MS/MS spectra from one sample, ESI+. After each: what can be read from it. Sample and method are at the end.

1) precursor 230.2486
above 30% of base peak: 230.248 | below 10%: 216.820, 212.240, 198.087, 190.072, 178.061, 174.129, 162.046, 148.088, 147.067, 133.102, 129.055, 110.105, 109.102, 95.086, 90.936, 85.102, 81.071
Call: Tentative composition C14H32NO+. This scan alone may not settle the call. RT 5.5 min.

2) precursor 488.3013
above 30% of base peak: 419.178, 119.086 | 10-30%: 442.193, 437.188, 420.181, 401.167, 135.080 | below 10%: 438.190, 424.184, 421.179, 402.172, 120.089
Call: The ion is C28H42NO6+. This scan alone may not settle the call. Some main peaks are unassigned, so the spectrum may be mixed. RT 5.5 min.

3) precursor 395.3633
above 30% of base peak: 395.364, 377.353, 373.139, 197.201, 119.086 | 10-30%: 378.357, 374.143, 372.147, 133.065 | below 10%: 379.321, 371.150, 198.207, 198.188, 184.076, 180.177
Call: Neutral losses: H2O to 377.353. Small ions: 119.086 C9H11+. RT 5.6 min.

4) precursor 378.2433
above 30% of base peak: 378.243 [C25H32NO2+ (precursor)], 185.154 [C11H21O2+] | 10-30%: 186.157 | below 10%: 297.239
Call: Likely formula C25H32NO2 ([M]+, ion C25H32NO2+). RT 5.6 min.
Ranked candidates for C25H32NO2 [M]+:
  CCCCCCCCC(=O)OCC[n+]1c2ccccc2c(C)c2ccccc21 (in silico), p=0.15
  not listed, p=0.85

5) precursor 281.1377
above 30% of base peak: 135.080 [C9H11O+], 133.065 [C9H9O+] | 10-30%: 264.268, 252.268, 134.068, 107.086 [C8H11+], 95.086 [C7H11+] | below 10%: 136.084, 129.055 [C6H9O3+], 121.101 [C9H13+], 119.086 [C9H11+], 109.102 [C8H13+], 97.101 [C7H13+], 93.070 [C7H9+], 85.029 [C4H5O2+], 83.086 [C6H11+], 83.049 [C5H7O+], 81.070 [C6H9+]
Call: Tentative composition C15H21O5+. RT 5.7 min.

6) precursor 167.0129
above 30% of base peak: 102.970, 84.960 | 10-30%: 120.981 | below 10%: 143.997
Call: Reads as inorganic or metal-containing ion. RT 5.8 min.

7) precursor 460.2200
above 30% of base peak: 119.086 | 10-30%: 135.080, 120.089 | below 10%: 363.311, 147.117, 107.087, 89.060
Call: Small ions: 147.117 C11H15+, 119.086 C9H11+, 89.060 C4H9O2+. RT 5.8 min.

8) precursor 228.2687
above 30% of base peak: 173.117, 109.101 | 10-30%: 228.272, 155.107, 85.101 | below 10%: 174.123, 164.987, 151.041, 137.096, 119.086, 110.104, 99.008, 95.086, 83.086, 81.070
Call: The ion is C15H34N+. RT 5.8 min.

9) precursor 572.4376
above 30% of base peak: 133.086 [C6H13O3+], 89.060 [C4H9O2+] | 10-30%: 184.073 [C9H12O4+•], 177.115 [C11H15NO+•], 85.101 [C6H13+] | below 10%: 555.421, 415.260, 229.220, 119.087, 117.092 [C6H13O2+], 90.064, 87.045 [C4H7O2+]
Call: Tentatively CCCCCCCCCCOCCOCCOCCOCCOCCOCCOCCOCCOCCO or a related isomer (C28H58O10, [M+NH4]+). Class: Organooxygen compounds. RT 5.8 min.
Ranked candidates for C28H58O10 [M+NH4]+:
  CCCCCCCCCCOCCOCCOCCOCCOCCOCCOCCOCCOCCO, p=0.51
  CC(C)CCCCCCCOCCOCCOCCOCCOCCOCCOCCOCCOCCO, p=0.04
  not listed, p=0.45

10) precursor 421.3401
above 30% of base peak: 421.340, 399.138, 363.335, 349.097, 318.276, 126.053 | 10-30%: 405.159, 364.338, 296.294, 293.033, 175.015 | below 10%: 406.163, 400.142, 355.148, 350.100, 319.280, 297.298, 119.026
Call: Likely formula C23H46N2O3 ([M+Na]+, ion C23H46N2NaO3+). RT 5.9 min.

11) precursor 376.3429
above 30% of base peak: 376.342 [C21H46NO4+ (precursor)] | 10-30%: 284.294 [C18H38NO+] | below 10%: 358.332 [C21H44NO3+], 329.323, 328.321 [C20H42NO2+], 296.299, 285.297, 284.265, 256.235, 255.236, 185.154 [C11H21O2+], 166.107 [C6H16NO4+], 162.113 [C7H16NO3+], 132.102 [C6H14NO2+], 118.087 [C5H12NO2+], 104.071 [C4H10NO2+], 88.076 [C4H10NO+], 86.060 [C4H8NO+]
Call: Tentative composition C21H46NO4+. RT 5.9 min.

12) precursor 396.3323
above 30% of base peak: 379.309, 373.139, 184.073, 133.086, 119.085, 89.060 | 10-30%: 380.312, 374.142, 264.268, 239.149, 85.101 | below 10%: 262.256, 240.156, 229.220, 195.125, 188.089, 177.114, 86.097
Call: Small ions: 119.085 C9H11+, 89.060 C4H9O2+, 86.097 C5H12N+, 85.101 C6H13+. RT 5.9 min.

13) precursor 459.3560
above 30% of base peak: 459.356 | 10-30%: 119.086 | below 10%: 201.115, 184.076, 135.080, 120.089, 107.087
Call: Tentative formulas, best first: C28H47N2O3+, score 0.25. Small ions: 119.086 C9H11+, 107.087 C8H11+. RT 5.9 min.

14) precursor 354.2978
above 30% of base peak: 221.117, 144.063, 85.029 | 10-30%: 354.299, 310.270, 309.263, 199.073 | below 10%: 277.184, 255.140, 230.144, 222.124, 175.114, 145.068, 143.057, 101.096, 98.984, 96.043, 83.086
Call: Small ions: 85.029 C4H5O2+, 83.086 C6H11+. RT 6.0 min.

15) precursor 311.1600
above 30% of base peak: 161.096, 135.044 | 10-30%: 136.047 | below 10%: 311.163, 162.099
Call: Tentative formulas, best first: C15H23N2O5+, score 0.54. The first would be C15H22N2O5 as [M+H]+. Assuming C15H23N2O5+: fragments: 161.096 C11H13O+, 135.044 C8H7O2+. RT 6.0 min.

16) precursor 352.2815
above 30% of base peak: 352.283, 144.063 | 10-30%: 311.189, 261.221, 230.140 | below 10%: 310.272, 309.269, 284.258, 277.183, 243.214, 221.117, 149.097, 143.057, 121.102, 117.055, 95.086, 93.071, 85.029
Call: Neutral losses: C2H2O to 310.272. Small ions: 149.097 C10H13O+, 117.055 C5H9O3+, 95.086 C7H11+, 93.071 C7H9+, 85.029 C4H5O2+. RT 6.0 min.

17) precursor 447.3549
above 30% of base peak: 447.355 [C25H48N2NaO3+ (precursor)], 389.350, 344.293, 126.053 [C4H9NNaO2+], 118.086 [C5H12NO2+] | 10-30%: 390.353, 345.295, 322.310 | below 10%: 426.326, 393.087, 337.024, 323.319, 133.066, 131.035, 119.087
Call: Likely formula C25H48N2O3 ([M+Na]+, ion C25H48N2NaO3+). RT 6.0 min.
Ranked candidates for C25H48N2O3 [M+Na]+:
  CCCCCCCCC=CCCCCCCCC(=O)NCCC[N+](C)(C)CC(=O)[O-], p=0.52
  not listed, p=0.48

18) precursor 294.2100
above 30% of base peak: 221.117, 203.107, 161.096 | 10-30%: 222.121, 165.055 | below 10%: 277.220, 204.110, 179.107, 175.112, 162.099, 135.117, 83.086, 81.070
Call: Small ions: 83.086 C6H11+, 81.070 C6H9+. RT 6.1 min.

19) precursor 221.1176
above 30% of base peak: 221.117 [C13H17O3+ (precursor)], 179.107 [C11H15O2+], 178.122, 172.115, 165.055 [C9H9O3+], 161.096 [C11H13O+], 119.049 [C8H7O+], 116.053 | 10-30%: 204.090, 203.107 [C13H15O2+], 175.112 [C12H15O+], 166.059, 163.039 [C9H7O3+], 162.100, 137.060 [C8H9O2+], 135.044 [C8H7O2+], 91.054 [C7H7+], 90.977
Call: Likely formula C13H16O3 ([M+H]+, ion C13H17O3+). RT 6.1 min.

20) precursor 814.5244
above 30% of base peak: 399.251, 184.073 [C5H15NO4P+] | 10-30%: 299.161 [C12H28O6P+], 199.073 [C6H16O5P+] | below 10%: 400.254, 264.268 [C18H34N+], 185.077, 138.055 [C7H8NO2+], 125.000 [C2H6O4P+], 101.096 [C6H13O+], 86.097 [C5H12N+], 83.086 [C6H11+]
Call: Likely Tri(butoxyethyl)phosphate, CCCCOCCOP(=O)(OCCOCCCC)OCCOCCCC (C18H39O7P, [2M+NH4]+). Another ion of the same compound would help confirm this. RT 6.1 min.

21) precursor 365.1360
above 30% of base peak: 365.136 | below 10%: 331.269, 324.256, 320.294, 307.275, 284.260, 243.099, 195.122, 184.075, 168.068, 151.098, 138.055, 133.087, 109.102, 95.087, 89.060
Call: Tentative composition C20H22NaO5+. This scan alone may not settle the call. RT 6.2 min.

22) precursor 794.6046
above 30% of base peak: 184.073, 146.982 [C2H5NaO4P+], 86.096 [C5H12N+] | 10-30%: 794.604 [C44H86NNaO7P+ (precursor)], 736.533, 735.530 [C41H77NaO7P+] | below 10%: 611.538, 589.555, 125.000, 97.101 [C7H13+], 85.101 [C6H13+], 83.086 [C6H11+]
Call: Tentative composition C44H86NNaO7P+. Class: Glycerophospholipids. This scan alone may not settle the call. RT 6.2 min.

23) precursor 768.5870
above 30% of base peak: 768.588 [C42H84NNaO7P+ (precursor)], 709.515 [C39H75NaO7P+], 184.073, 146.982 [C2H5NaO4P+], 86.097 [C5H12N+] | 10-30%: 710.518, 563.539, 97.101 [C7H13+], 85.101 [C6H13+], 83.086 [C6H11+] | below 10%: 711.524, 586.524, 585.522, 564.543, 164.009 [C2H8NNaO4P+], 120.966, 111.117 [C8H15+], 95.086 [C7H11+]
Call: Tentative composition C42H84NNaO7P+. Class: Glycerophospholipids. RT 6.5 min.

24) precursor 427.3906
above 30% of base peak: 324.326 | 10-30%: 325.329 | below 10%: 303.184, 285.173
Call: Tentative formulas, best first: C25H51N2O3+, score 0.16. RT 6.5 min.

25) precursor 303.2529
above 30% of base peak: 285.242 [C17H33O3+], 211.206 [C14H27O+], 109.101 [C8H13+], 95.086 [C7H11+], 85.101 [C6H13+], 81.070 [C6H9+] | 10-30%: 286.245, 256.263, 229.216 [C14H29O2+], 212.237, 137.133 [C10H17+], 123.117 [C9H15+], 111.117 [C8H15+], 97.101 [C7H13+], 91.054 [C7H7+], 83.086 [C6H11+] | below 10%: 212.209, 122.081
Call: Probably MG 14:0, C17H34O4, as [M+H]+. RT 6.6 min.

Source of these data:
The study covers: Homo sapiens, Propionibacterium acnes
Mass spectrometer: Q Exactive
Preparation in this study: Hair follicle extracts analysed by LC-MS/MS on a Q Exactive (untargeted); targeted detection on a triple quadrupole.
Study: hair follicles propimycin detection
Repository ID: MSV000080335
